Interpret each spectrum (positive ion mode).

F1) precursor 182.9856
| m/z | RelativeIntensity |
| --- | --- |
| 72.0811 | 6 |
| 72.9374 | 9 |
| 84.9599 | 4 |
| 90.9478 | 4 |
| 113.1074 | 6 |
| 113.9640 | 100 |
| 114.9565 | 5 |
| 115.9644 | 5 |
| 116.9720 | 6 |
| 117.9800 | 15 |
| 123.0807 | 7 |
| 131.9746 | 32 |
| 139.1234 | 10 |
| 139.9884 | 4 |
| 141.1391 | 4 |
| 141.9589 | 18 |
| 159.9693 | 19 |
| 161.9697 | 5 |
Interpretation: Likely inorganic or metal-containing ion. (p = 0.80). It comes off at 5.6 min.

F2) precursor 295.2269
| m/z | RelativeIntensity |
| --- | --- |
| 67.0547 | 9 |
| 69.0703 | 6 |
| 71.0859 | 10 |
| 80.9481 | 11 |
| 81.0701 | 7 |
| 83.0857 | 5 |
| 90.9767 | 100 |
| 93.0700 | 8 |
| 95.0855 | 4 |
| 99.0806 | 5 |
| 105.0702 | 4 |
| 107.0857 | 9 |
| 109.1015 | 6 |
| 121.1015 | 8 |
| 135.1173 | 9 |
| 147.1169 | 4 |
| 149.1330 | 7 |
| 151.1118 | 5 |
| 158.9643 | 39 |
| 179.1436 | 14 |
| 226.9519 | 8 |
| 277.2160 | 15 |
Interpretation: C18H31O3+; most likely C18H30O3 as [M+H]+. No structure assigned. Much of the strong signal is not assigned to this ion. It comes off at 5.6 min.

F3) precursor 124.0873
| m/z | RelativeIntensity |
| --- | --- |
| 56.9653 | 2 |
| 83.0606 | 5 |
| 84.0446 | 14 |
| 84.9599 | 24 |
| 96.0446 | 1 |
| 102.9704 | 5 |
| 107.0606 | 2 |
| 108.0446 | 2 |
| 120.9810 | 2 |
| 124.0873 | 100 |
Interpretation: Tentative composition C6H10N3+. The call may need more than this one scan. It comes off at 5.6 min.

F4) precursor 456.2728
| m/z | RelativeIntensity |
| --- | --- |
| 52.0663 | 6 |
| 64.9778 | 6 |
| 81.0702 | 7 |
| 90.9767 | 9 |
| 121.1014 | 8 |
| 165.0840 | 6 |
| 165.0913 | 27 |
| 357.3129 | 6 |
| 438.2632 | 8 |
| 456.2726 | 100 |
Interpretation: Losses from the precursor: H2O to 438.2632. Fragments with one fitting formula: 121.1014 C9H13+, 81.0702 C6H9+. It comes off at 5.6 min.

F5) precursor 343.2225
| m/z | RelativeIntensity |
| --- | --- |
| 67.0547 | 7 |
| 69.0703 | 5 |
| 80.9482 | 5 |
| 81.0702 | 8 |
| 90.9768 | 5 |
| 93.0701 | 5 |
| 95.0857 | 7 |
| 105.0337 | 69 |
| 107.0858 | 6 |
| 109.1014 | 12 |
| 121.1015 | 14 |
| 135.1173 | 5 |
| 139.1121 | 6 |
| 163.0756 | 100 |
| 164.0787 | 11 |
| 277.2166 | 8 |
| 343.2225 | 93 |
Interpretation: Fragments with one fitting formula: 139.1121 C9H15O+, 135.1173 C10H15+, 121.1015 C9H13+, 109.1014 C8H13+, 107.0858 C8H11+, 95.0857 C7H11+, 81.0702 C6H9+, 67.0547 C5H7+. Candidate ion formulas, none certain: C17H31N2O5+, score 0.21. It comes off at 5.6 min.

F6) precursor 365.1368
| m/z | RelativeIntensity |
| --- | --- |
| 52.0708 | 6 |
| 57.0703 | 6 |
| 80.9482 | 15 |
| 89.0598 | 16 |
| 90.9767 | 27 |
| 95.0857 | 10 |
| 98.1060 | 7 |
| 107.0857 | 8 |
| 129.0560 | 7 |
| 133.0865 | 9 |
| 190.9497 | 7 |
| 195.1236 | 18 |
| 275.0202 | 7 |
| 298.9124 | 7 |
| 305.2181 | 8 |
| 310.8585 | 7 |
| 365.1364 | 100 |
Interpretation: Tentative composition C20H22NaO5+. Another ion of the same compound would help confirm this. It comes off at 5.6 min.

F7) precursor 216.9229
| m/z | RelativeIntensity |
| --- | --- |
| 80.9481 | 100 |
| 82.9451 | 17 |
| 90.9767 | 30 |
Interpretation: Reads as salt cluster ion (C2O2ClF3Na3+). (p = 0.97). It comes off at 5.6 min.

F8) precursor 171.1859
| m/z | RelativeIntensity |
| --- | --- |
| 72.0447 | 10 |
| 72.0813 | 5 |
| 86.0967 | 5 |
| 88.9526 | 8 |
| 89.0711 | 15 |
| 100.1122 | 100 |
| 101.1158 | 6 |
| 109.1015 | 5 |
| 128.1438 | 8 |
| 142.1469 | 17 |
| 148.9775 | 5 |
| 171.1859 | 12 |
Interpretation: C10H23N2+; most likely C10H22N2 as [M+H]+. No structure assigned. (p = 0.88). It comes off at 5.7 min.
Assigned peaks: 72.0813: C4H10N+ loss of C6H13N; 86.0967: C5H12N+ loss of C5H11N; 100.1122: C6H14N+ loss of C4H9N; 128.1438: C8H18N+ loss of C2H5N; 171.1859: C10H23N2+ precursor

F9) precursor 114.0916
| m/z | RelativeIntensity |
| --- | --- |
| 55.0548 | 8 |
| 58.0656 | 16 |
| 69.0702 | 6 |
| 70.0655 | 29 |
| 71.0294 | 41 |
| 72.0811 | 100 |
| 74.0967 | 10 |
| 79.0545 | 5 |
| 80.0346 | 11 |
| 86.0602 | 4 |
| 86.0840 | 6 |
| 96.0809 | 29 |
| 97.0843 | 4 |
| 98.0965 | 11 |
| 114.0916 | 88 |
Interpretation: C6H12NO+; most likely C6H11NO as [M+H]+. No structure assigned. (p = 0.87). It comes off at 5.7 min.
Assigned peaks: 55.0548: C4H7+ loss of C2H5NO; 58.0656: C3H8N+ loss of C3H4O; 69.0702: C5H9+ loss of CH3NO; 70.0655: C4H8N+ loss of C2H4O; 72.0811: C4H10N+ loss of C2H2O; 79.0545: C6H7+ loss of H2O + NH3; 86.0602: C4H8NO+ loss of C2H4; 96.0809: C6H10N+ loss of H2O; 114.0916: C6H12NO+ precursor
Ranked candidates for C6H11NO [M+H]+: 3-iminohexan-2-one, CCCC(=N)C(C)=O 8%; 2-Acetylpyrrolidine, CC(=O)C1CCCN1 5%; 5-iminohexan-2-one, CC(=N)CCC(C)=O 3%; other 84%

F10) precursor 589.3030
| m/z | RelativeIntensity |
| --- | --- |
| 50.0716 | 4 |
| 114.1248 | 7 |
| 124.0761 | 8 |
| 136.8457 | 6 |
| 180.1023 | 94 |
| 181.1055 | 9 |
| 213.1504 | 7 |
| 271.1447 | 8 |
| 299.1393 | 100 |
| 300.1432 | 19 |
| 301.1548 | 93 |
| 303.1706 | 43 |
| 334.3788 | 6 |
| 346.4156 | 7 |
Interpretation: [M+H]+ of C33H40N4O6; a weak lead is C=CC1=C(C)C(Cc2[nH]c(Cc3[nH]c(C=C4NC(=O)C(C)=C4CC)c(C)c3CCC(=O)O)c(CCC(=O)O)c2C)NC1=O or something close to it. (p = 0.51). It comes off at 5.7 min.
Assigned peaks: 124.0761: C7H10NO+; 180.1023: C10H14NO2+; 271.1447: C16H19N2O2+; 299.1393: C17H19N2O3+; 301.1548: C17H21N2O3+; 303.1706: C17H23N2O3+

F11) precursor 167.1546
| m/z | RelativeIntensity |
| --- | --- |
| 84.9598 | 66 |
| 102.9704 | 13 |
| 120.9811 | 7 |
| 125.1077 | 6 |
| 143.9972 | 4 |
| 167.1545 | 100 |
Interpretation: Tentative composition C10H19N2+. The call may need more than this one scan. It comes off at 5.7 min.

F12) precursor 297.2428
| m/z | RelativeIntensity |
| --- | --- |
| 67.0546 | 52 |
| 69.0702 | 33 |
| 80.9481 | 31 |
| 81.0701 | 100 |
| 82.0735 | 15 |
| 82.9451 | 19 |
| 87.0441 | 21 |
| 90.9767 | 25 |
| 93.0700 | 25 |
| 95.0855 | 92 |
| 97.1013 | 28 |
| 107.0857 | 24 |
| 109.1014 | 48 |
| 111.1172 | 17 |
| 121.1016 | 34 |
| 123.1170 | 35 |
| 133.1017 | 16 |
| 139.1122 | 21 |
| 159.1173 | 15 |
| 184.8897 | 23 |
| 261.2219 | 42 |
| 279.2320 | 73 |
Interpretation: The ion is C18H33O3+. A better scan would help confirm this. (p = 0.98). It comes off at 5.7 min.
Assigned peaks: 67.0546: C5H7+; 69.0702: C5H9+; 81.0701: C6H9+; 87.0441: C4H7O2+; 93.0700: C7H9+; 95.0855: C7H11+; 97.1013: C7H13+; 107.0857: C8H11+; 109.1014: C8H13+; 111.1172: C8H15+; 121.1016: C9H13+; 123.1170: C9H15+; 133.1017: C10H13+; 139.1122: C9H15O+; 159.1173: C12H15+; 261.2219: C18H29O+ loss of 2 H2O; 279.2320: C18H31O2+ loss of H2O

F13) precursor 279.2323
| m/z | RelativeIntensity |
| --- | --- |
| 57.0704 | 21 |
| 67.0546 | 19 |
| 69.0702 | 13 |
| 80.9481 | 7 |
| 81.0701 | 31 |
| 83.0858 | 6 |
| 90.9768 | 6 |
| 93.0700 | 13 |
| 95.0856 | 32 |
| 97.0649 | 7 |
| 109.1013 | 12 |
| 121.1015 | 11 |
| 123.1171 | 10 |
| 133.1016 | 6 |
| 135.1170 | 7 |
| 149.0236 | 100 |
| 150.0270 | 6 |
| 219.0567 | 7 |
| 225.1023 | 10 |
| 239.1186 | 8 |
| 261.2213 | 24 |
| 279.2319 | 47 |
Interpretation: The ion is C18H31O2+. (p = 0.99). It comes off at 5.7 min.
Assigned peaks: 57.0704: C4H9+; 67.0546: C5H7+; 69.0702: C5H9+; 81.0701: C6H9+; 83.0858: C6H11+; 93.0700: C7H9+; 95.0856: C7H11+; 97.0649: C6H9O+; 109.1013: C8H13+; 121.1015: C9H13+; 123.1171: C9H15+; 133.1016: C10H13+; 135.1170: C10H15+; 261.2213: C18H29O+ loss of H2O; 279.2319: C18H31O2+ precursor

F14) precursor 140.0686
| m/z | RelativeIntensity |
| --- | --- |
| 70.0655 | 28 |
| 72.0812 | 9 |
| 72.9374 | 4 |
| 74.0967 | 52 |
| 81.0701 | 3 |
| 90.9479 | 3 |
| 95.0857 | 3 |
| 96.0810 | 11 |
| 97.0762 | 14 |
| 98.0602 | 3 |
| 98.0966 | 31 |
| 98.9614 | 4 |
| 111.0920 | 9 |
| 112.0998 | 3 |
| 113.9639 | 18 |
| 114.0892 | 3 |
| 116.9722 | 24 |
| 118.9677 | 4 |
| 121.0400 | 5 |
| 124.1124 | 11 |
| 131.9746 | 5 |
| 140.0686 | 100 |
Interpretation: Fragments with one fitting formula: 98.0602 C5H8NO+, 72.0812 C4H10N+, 70.0655 C4H8N+. It comes off at 5.7 min.

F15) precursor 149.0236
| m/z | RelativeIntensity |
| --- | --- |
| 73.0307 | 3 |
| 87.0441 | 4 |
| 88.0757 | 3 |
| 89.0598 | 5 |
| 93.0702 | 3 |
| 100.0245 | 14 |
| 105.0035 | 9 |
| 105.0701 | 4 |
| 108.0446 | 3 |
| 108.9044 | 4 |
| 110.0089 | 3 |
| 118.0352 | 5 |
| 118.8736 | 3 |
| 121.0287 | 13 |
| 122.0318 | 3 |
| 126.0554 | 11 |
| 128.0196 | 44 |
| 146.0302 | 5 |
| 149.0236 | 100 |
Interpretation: The ion is C8H5O3+. A better scan would help confirm this. It comes off at 5.7 min.

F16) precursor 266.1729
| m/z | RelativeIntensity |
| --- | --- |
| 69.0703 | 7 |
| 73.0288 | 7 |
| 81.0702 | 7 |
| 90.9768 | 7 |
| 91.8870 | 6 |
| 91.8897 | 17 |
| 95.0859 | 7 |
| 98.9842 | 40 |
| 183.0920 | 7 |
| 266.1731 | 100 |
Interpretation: C13H25NNaO3+; most likely C13H25NO3 as [M+Na]+. No structure assigned. Another ion of the same compound would help confirm this. (p = 0.90). It comes off at 5.7 min.
Assigned peaks: 69.0703: C5H9+; 73.0288: C3H5O2+; 81.0702: C6H9+; 95.0859: C7H11+; 266.1731: C13H25NNaO3+ precursor

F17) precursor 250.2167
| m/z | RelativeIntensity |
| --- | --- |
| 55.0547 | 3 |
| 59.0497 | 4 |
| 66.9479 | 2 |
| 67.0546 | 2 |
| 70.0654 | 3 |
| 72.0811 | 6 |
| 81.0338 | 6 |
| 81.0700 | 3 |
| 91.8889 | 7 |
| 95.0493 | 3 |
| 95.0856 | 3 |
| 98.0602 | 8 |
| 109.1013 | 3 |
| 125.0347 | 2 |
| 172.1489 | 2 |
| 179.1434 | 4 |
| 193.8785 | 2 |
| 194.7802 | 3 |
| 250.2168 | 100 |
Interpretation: Tentative composition C16H28NO+. (p = 0.87). It comes off at 5.8 min.
Assigned peaks: 55.0547: C4H7+; 59.0497: C3H7O+; 67.0546: C5H7+; 70.0654: C4H8N+; 72.0811: C4H10N+; 81.0338: C5H5O+; 81.0700: C6H9+; 95.0493: C6H7O+; 95.0856: C7H11+; 98.0602: C5H8NO+; 109.1013: C8H13+; 179.1434: C12H19O+ loss of C4H9N; 250.2168: C16H28NO+ precursor

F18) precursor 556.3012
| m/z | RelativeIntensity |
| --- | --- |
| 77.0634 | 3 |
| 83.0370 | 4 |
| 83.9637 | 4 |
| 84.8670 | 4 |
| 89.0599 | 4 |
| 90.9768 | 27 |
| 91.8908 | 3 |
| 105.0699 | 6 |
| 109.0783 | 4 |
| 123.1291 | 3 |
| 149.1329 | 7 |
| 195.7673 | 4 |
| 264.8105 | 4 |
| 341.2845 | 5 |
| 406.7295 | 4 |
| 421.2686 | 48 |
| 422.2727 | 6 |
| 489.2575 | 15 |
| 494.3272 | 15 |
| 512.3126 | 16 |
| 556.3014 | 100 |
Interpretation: Losses from the precursor: CO2 to 512.3126. Fragments with one fitting formula: 149.1329 C11H17+, 105.0699 C8H9+, 89.0599 C4H9O2+. It comes off at 5.8 min.

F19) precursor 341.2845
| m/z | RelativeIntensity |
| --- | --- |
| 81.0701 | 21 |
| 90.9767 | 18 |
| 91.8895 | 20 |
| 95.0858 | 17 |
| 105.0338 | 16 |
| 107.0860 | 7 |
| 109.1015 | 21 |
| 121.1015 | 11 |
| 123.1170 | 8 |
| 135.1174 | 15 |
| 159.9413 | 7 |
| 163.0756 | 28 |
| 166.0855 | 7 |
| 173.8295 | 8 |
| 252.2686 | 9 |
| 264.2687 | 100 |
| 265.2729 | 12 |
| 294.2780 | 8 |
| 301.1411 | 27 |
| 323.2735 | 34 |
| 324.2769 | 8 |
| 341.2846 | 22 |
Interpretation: Tentative composition C24H37O+. A better scan would help confirm this. It comes off at 5.8 min.

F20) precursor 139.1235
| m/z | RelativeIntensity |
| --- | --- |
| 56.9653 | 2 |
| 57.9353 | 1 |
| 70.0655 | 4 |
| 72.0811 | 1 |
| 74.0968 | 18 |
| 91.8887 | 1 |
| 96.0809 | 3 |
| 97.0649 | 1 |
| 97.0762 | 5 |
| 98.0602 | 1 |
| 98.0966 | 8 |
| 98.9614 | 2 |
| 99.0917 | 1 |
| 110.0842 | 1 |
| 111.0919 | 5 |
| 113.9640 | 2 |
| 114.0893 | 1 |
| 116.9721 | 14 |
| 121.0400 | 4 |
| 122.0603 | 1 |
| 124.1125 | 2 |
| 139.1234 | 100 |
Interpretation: Tentative composition C8H15N2+. A better scan would help confirm this. (p = 0.72). It comes off at 5.8 min.
Assigned peaks: 70.0655: C4H8N+ loss of C4H7N; 72.0811: C4H10N+ loss of C4H5N; 74.0968: C4H12N+ loss of C4H3N; 96.0809: C6H10N+ loss of C2H5N; 97.0762: C5H9N2+ loss of C3H6; 98.0966: C6H12N+ loss of C2H3N; 99.0917: C5H11N2+ loss of C3H4; 111.0919: C6H11N2+ loss of C2H4; 139.1234: C8H15N2+ precursor

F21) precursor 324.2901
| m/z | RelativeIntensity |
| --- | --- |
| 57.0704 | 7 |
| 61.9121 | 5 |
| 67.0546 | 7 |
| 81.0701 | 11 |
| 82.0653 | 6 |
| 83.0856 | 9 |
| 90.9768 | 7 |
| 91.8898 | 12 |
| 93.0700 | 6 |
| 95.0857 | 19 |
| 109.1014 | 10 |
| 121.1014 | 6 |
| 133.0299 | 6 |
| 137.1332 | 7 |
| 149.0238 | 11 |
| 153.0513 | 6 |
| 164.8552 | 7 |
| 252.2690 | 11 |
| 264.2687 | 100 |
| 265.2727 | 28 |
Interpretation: A weak lead: Cer 20:1;O2, C20H39NO3, [M+H-H2O]+. (p = 0.63). It comes off at 5.8 min.
Assigned peaks: 57.0704: C4H9+; 67.0546: C5H7+; 81.0701: C6H9+; 82.0653: C5H8N+; 83.0856: C6H11+; 93.0700: C7H9+; 95.0857: C7H11+; 109.1014: C8H13+; 121.1014: C9H13+; 137.1332: C10H17+; 252.2690: C17H34N+ loss of C3H4O2; 264.2687: C18H34N+ loss of C2H4O2

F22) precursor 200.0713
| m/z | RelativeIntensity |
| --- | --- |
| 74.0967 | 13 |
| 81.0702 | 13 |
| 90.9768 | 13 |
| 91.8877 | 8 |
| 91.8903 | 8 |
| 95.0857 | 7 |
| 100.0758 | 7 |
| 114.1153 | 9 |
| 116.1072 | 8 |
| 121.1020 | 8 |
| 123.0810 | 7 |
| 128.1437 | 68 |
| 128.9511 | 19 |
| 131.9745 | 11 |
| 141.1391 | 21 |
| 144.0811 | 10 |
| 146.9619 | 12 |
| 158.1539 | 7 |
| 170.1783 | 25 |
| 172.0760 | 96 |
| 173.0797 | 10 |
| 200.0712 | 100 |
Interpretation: Tentative composition C12H10NO2+. The call may need more than this one scan. It comes off at 5.8 min.

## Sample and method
Organism: Homo sapiens
MS platform: Q Exactive
Preparation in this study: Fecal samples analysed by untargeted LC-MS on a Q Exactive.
Clinical group: inflammatory bowel disease
Material: feces
Study: IBD Stool Samples Metabolomics
Keywords: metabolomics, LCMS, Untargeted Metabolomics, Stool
